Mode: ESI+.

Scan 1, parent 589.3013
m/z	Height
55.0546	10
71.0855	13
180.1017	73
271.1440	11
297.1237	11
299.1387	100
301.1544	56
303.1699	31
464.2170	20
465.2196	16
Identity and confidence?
Likely formula C33H40N4O6 ([M+H]+, ion C33H41N4O6+). Likely class: Tetrapyrroles and derivatives. This scan alone may not settle the call. RT 7.5 min.
Assigned peaks: 55.0546 C4H7+; 71.0855 C5H11+; 180.1017 C10H14NO2+; 271.1440 C16H19N2O2+; 297.1237 C17H17N2O3+; 299.1387 C17H19N2O3+; 301.1544 C17H21N2O3+; 303.1699 C17H23N2O3+; 464.2170 C26H30N3O5+
Candidates for C33H40N4O6 [M+H]+, with the chance of each: CC=C1C(=Cc2[nH]c(C=C3N=C(CC4NC(=O)C(CC)=C4C)C(C)=C3CCC(=O)O)c(CCC(=O)O)c2C)NC(=O)C1C (in silico), p=0.13; other, p=0.87

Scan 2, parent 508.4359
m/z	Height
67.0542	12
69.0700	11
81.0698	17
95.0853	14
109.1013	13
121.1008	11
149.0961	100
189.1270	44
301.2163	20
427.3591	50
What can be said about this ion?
Tentative composition C31H58NO4+. RT 7.5 min.
Assigned peaks: 67.0542 C5H7+; 69.0700 C5H9+; 81.0698 C6H9+; 95.0853 C7H11+; 109.1013 C8H13+; 121.1008 C9H13+; 149.0961 C10H13O+; 189.1270 C13H17O+

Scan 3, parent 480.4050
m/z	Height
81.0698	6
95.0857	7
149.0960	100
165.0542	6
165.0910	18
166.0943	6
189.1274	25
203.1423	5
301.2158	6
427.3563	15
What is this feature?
[M+NH4]+ of C29H50O4; a weak lead is Cc1c(C)c2c(c(C)c1O)CCC(C)(CCCC(C)CCCC(C)(O)CCCC(C)(C)O)O2 or something close to it. RT 7.5 min.
Assigned peaks: 81.0698 C6H9+; 95.0857 C7H11+; 149.0960 C10H13O+; 165.0542 C9H9O3+; 165.0910 C10H13O2+; 189.1274 C13H17O+; 203.1423 C14H19O+; 427.3563 C29H47O2+
Candidates for C29H50O4 [M+NH4]+, with the chance of each: Cc1c(C)c2c(c(C)c1O)CCC(C)(CCCC(C)CCCC(C)(O)CCCC(C)(C)O)O2, p=0.09; Cc1c(C)c2c(c(C)c1O)CCC(C)(CCCC(C)CC(O)CC(C)CCCC(C)(C)O)O2, p=0.03; other, p=0.88

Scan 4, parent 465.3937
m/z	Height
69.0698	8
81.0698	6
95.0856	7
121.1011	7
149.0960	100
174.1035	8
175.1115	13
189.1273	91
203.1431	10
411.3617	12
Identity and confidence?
Likely formula C29H52O4 ([M+H]+, ion C29H53O4+). RT 7.5 min.
Assigned peaks: 69.0698 C5H9+; 81.0698 C6H9+; 95.0856 C7H11+; 121.1011 C9H13+; 149.0960 C10H13O+; 175.1115 C12H15O+; 189.1273 C13H17O+; 203.1431 C14H19O+; 411.3617 C29H47O+

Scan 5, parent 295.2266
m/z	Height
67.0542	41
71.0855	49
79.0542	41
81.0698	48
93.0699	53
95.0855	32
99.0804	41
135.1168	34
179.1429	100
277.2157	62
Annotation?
A weak lead: FA 18:3;O, C18H30O3, [M+H]+. RT 7.5 min.
Assigned peaks: 67.0542 C5H7+; 71.0855 C5H11+; 79.0542 C6H7+; 81.0698 C6H9+; 93.0699 C7H9+; 95.0855 C7H11+; 99.0804 C6H11O+; 135.1168 C10H15+; 179.1429 C12H19O+; 277.2157 C18H29O2+

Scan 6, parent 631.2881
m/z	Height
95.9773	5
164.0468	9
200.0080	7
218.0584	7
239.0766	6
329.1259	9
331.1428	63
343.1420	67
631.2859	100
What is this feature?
Tentative composition C33H44KN4O6+. Another ion of the same compound would help confirm this. RT 7.5 min.
Assigned peaks: 164.0468 C7H11KNO+; 239.0766 C9H11N4O4+; 329.1259 C16H22KN2O3+; 343.1420 C17H24KN2O3+; 631.2859 precursor

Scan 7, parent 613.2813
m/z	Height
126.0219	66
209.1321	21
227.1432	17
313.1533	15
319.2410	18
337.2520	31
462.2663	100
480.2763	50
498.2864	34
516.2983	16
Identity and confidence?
[M+NH4]+ of C26H45NO10S2; a weak lead is 3-Sulfocholyltaurine, CC(CCC(=O)NCCS(=O)(=O)O)C1CCC2C3C(O)CC4CC(OS(=O)(=O)O)CCC4(C)C3CC(O)C12C or something close to it. RT 7.6 min.
Assigned peaks: 126.0219 C2H8NO3S+; 227.1432 C16H19O+; 313.1533 C18H21N2O3+; 516.2983 C26H46NO7S+
Candidates for C26H45NO10S2 [M+NH4]+, with the chance of each: 3-Sulfocholyltaurine, CC(CCC(=O)NCCS(=O)(=O)O)C1CCC2C3C(O)CC4CC(OS(=O)(=O)O)CCC4(C)C3CC(O)C12C, p=0.26; CC(CCC(=O)NCCS(=O)(=O)O)C1CCC2C3C(OS(=O)(=O)O)CC4CC(O)CCC4(C)C3CC(O)C12C, p=0.16; other, p=0.58

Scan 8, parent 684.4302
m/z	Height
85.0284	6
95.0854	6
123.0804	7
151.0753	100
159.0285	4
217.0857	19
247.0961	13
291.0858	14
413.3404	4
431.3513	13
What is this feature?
Fragments with one fitting formula: 123.0804 C8H11O+, 95.0854 C7H11+, 85.0284 C4H5O2+. Tentative formulas, best first: C36H62NO11+ (97% of fragment height). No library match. RT 7.7 min.

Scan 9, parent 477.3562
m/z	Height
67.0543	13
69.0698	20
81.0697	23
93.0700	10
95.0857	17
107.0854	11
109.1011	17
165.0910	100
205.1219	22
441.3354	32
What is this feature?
Likely formula C29H48O5 ([M+H]+, ion C29H49O5+). RT 7.7 min.
Assigned peaks: 67.0543 C5H7+; 69.0698 C5H9+; 81.0697 C6H9+; 93.0700 C7H9+; 95.0857 C7H11+; 107.0854 C8H11+; 109.1011 C8H13+; 165.0910 C10H13O2+; 205.1219 C13H17O2+; 441.3354 C29H45O3+

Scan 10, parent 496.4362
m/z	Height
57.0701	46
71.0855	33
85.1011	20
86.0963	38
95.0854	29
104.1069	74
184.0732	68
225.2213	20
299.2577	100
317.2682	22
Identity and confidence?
Fragments with one fitting formula: 104.1069 C5H14NO+, 95.0854 C7H11+, 86.0963 C5H12N+, 85.1011 C6H13+, 71.0855 C5H11+, 57.0701 C4H9+. Often a marker: 104.1069 (choline); isomers are possible. No confident formula. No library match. RT 7.8 min.

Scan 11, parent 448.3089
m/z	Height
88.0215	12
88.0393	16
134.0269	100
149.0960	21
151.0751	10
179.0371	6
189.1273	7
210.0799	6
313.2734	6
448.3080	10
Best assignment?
Tentative composition C23H46NO5S+. RT 7.8 min.
Assigned peaks: 88.0215 C3H6NS+; 88.0393 C3H6NO2+; 134.0269 C4H8NO2S+; 149.0960 C10H13O+; 151.0751 C9H11O2+; 179.0371 C6H11O4S+; 189.1273 C13H17O+; 210.0799 C7H16NO4S+; 313.2734 C19H37O3+; 448.3080 precursor

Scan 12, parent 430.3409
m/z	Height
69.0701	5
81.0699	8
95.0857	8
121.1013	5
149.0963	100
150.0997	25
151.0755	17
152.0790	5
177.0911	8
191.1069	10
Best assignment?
Tentative composition C28H45O3+. What was isolated is the M+1 isotope of that ion. RT 7.8 min.

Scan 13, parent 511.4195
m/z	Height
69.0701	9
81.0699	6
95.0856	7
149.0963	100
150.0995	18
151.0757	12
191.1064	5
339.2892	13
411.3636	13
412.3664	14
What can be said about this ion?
Fragments with one fitting formula: 151.0757 C9H11O2+, 149.0963 C10H13O+, 95.0856 C7H11+, 81.0699 C6H9+, 69.0701 C5H9+. No confident formula. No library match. RT 7.9 min.

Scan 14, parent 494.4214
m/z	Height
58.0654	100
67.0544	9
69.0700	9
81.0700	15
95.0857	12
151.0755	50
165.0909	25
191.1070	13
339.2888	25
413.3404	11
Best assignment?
Tentative formulas, best first: C30H56NO4+ (94% of fragment height). Assuming C30H56NO4+: assigned ions: 413.3404 C28H45O2+, 339.2888 C21H39O3+, 191.1070 C12H15O2+, 165.0909 C10H13O2+, 151.0755 C9H11O2+, 95.0857 C7H11+, 81.0700 C6H9+, 69.0700 C5H9+, 67.0544 C5H7+, 58.0654 C3H8N+. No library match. RT 7.9 min.

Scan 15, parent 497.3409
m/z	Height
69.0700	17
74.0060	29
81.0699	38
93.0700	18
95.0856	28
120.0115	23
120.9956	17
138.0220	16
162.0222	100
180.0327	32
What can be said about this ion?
Tentative formulas, best first: C27H49N2O4S+ (100% of fragment height). Assuming C27H49N2O4S+: fragment formulas: 180.0327 C5H10NO4S+, 162.0222 C5H8NO3S+, 138.0220 C3H8NO3S+, 120.9956 C3H5O3S+, 120.0115 C3H6NO2S+, 95.0856 C7H11+, 93.0700 C7H9+, 81.0699 C6H9+, 74.0060 C2H4NS+, 69.0700 C5H9+. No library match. RT 8.0 min.

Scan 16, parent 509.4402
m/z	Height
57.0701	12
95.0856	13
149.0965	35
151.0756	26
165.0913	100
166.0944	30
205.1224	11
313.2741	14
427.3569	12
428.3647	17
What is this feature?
Tentative composition C31H58NO4+. What was isolated is the M+1 isotope of that ion. RT 8.1 min.

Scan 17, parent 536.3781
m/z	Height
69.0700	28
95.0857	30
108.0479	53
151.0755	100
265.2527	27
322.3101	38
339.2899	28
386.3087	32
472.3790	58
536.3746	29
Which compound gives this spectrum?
Fragments with one fitting formula: 95.0857 C7H11+, 69.0700 C5H9+. Tentative formulas, best first: C31H54NO4S+ (100% of fragment height). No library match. RT 8.2 min.

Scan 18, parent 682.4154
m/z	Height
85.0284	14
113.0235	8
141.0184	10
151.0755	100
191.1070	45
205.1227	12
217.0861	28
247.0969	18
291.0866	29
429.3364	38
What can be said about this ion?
Tentative composition C36H60NO11+. RT 8.2 min.
Assigned peaks: 85.0284 C4H5O2+; 113.0235 C5H5O3+; 141.0184 C6H5O4+; 151.0755 C9H11O2+; 191.1070 C12H15O2+; 205.1227 C13H17O2+; 217.0861 C13H13O3+; 247.0969 C14H15O4+; 291.0866 C15H15O6+; 429.3364 C28H45O3+

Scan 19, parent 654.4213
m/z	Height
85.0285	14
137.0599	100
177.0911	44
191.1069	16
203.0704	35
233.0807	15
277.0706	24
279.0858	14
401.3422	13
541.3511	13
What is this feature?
Fragments with one fitting formula: 85.0285 C4H5O2+. No confident formula. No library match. RT 8.2 min.

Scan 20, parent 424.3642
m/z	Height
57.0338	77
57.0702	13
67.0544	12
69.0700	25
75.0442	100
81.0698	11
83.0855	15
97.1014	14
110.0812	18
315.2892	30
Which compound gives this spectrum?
Likely formula C22H46O6 ([M+NH4]+, ion C22H50NO6+). RT 8.2 min.
Assigned peaks: 57.0338 C3H5O+; 57.0702 C4H9+; 67.0544 C5H7+; 69.0700 C5H9+; 75.0442 C3H7O2+; 81.0698 C6H9+; 83.0855 C6H11+; 97.1014 C7H13+; 315.2892 C19H39O3+
Candidates for C22H46O6 [M+NH4]+, with the chance of each: 3-[16-(2,3-dihydroxypropoxy)hexadecoxy]propane-1,2-diol, OCC(O)COCCCCCCCCCCCCCCCCOCC(O)CO, p=0.26; other, p=0.74

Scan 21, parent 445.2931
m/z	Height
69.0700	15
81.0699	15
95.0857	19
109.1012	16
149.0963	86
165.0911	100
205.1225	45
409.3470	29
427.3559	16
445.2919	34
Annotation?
Tentative composition C22H46KO6+. Another ion of the same compound would help confirm this. RT 8.2 min.
Assigned peaks: 69.0700 C5H9+; 81.0699 C6H9+; 95.0857 C7H11+; 109.1012 C8H13+; 149.0963 C10H13O+; 165.0911 C10H13O2+; 445.2919 precursor

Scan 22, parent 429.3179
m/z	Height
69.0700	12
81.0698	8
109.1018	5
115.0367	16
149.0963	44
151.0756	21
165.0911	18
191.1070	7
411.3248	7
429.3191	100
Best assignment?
Likely formula C22H46O6 ([M+Na]+, ion C22H46NaO6+). Another ion of the same compound would help confirm this. RT 8.3 min.
Assigned peaks: 69.0700 C5H9+; 81.0698 C6H9+; 109.1018 C8H13+; 115.0367 C3H8NaO3+; 149.0963 C10H13O+; 151.0756 C9H11O2+; 165.0911 C10H13O2+; 429.3191 precursor

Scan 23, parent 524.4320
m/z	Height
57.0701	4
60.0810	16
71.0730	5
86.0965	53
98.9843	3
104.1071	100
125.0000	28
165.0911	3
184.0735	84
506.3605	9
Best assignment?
Fragments with one fitting formula: 104.1071 C5H14NO+, 86.0965 C5H12N+, 60.0810 C3H10N+. Often a marker: 104.1071 (choline); isomers are possible. No confident formula. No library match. RT 8.3 min.

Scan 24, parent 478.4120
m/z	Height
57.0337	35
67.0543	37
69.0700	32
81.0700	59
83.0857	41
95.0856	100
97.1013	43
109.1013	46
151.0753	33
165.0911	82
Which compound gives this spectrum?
Fragments with one fitting formula: 109.1013 C8H13+, 97.1013 C7H13+, 95.0856 C7H11+, 83.0857 C6H11+, 81.0700 C6H9+, 69.0700 C5H9+, 67.0543 C5H7+, 57.0337 C3H5O+. Tentative formulas, best first: C26H56NO6+ (97% of fragment height). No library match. RT 8.4 min.

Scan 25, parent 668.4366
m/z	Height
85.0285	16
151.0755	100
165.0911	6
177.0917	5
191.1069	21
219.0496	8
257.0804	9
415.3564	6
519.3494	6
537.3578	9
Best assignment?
Likely formula C36H58O10 ([M+NH4]+, ion C36H62NO10+). This scan alone may not settle the call. RT 8.4 min.
Assigned peaks: 85.0285 C4H5O2+; 151.0755 C9H11O2+; 165.0911 C10H13O2+; 177.0917 C11H13O2+; 191.1069 C12H15O2+; 219.0496 C8H11O7+; 257.0804 C15H13O4+; 415.3564 C28H47O2+; 537.3578 C34H49O5+

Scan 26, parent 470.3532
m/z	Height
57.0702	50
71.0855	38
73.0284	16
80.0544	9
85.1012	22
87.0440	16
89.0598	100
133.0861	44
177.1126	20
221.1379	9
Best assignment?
Fragments with one fitting formula: 133.0861 C6H13O3+, 89.0598 C4H9O2+, 87.0440 C4H7O2+, 85.1012 C6H13+, 73.0284 C3H5O2+, 71.0855 C5H11+, 57.0702 C4H9+. Often a marker: 133.0861 (polyethylene glycol unit), 89.0598 (polyethylene glycol unit); isomers are possible. No confident formula. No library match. RT 8.4 min.

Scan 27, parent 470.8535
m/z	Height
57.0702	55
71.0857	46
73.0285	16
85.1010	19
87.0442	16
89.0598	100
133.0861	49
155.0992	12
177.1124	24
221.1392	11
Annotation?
Fragments with one fitting formula: 133.0861 C6H13O3+, 89.0598 C4H9O2+, 87.0442 C4H7O2+, 85.1010 C6H13+, 73.0285 C3H5O2+, 71.0857 C5H11+, 57.0702 C4H9+. Often a marker: 133.0861 (polyethylene glycol unit), 89.0598 (polyethylene glycol unit); isomers are possible. No confident formula. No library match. RT 8.4 min.

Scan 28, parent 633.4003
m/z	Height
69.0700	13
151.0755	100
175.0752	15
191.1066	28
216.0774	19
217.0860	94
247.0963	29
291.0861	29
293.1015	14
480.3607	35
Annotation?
Tentative formulas, best first: C36H57O9+ (100% of fragment height). The first would be C36H56O9 as [M+H]+. Assuming C36H57O9+: main product ions: 293.1015 C15H17O6+, 291.0861 C15H15O6+, 247.0963 C14H15O4+, 217.0860 C13H13O3+, 191.1066 C12H15O2+, 175.0752 C11H11O2+, 151.0755 C9H11O2+, 69.0700 C5H9+. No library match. RT 8.4 min.

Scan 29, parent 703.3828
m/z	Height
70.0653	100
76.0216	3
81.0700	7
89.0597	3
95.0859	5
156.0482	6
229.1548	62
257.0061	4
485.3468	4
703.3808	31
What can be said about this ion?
Fragments with one fitting formula: 81.0700 C6H9+, 70.0653 C4H8N+. Often a marker: 70.0653 (proline immonium); isomers are possible. Tentative formulas, best first: C34H59N2O11S+ (91% of fragment height). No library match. RT 8.5 min.

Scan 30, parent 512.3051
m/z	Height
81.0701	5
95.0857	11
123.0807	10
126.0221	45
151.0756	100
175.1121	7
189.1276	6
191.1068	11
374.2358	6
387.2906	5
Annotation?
Likely formula C27H45NO6S ([M+H]+, ion C27H46NO6S+). RT 8.6 min.
Assigned peaks: 81.0701 C6H9+; 95.0857 C7H11+; 123.0807 C8H11O+; 126.0221 C2H8NO3S+; 151.0756 C9H11O2+; 175.1121 C12H15O+; 189.1276 C13H17O+; 191.1068 C12H15O2+; 374.2358 C19H36NO4S+; 387.2906 C25H39O3+
Candidates for C27H45NO6S [M+H]+, with the chance of each: Cc1c(O)cc2c(c1C)OC(C)(CCCC(C)CCCC(C)CCC(=O)NCCS(=O)(=O)O)CC2 (in silico), p=0.17; other, p=0.83

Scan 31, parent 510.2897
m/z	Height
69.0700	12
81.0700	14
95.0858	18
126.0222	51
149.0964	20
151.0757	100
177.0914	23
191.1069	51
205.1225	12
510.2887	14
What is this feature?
Tentative composition C27H44NO6S+. RT 8.6 min.
Assigned peaks: 69.0700 C5H9+; 81.0700 C6H9+; 95.0858 C7H11+; 126.0222 C2H8NO3S+; 149.0964 C10H13O+; 151.0757 C9H11O2+; 177.0914 C11H13O2+; 191.1069 C12H15O2+; 205.1225 C13H17O2+; 510.2887 precursor

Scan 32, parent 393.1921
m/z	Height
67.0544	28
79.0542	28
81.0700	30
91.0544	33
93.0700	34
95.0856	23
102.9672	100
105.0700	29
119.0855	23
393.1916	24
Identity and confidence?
Tentative formulas, best first: C22H33O2S2+ (100% of fragment height). Assuming C22H33O2S2+: assigned ions: 119.0855 C9H11+, 105.0700 C8H9+, 102.9672 C3H3S2+, 95.0856 C7H11+, 93.0700 C7H9+, 91.0544 C7H7+, 81.0700 C6H9+, 79.0542 C6H7+, 67.0544 C5H7+. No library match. RT 8.6 min.

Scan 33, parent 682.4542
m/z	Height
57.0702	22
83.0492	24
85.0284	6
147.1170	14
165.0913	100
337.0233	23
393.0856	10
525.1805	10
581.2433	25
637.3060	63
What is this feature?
Likely formula C37H60O10 ([M+NH4]+, ion C37H64NO10+). This scan alone may not settle the call. RT 8.7 min.
Assigned peaks: 57.0702 C4H9+; 83.0492 C5H7O+; 85.0284 C4H5O2+; 147.1170 C11H15+; 165.0913 C10H13O2+

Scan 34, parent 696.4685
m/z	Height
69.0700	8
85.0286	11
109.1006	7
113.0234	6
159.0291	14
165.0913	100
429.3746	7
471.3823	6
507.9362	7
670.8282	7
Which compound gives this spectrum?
Fragments with one fitting formula: 165.0913 C10H13O2+, 113.0234 C5H5O3+, 109.1006 C8H13+, 85.0286 C4H5O2+, 69.0700 C5H9+. No confident formula. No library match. RT 8.7 min.

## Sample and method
Organism or sample type: Mus musculus
Acquired on: Q Exactive
Study: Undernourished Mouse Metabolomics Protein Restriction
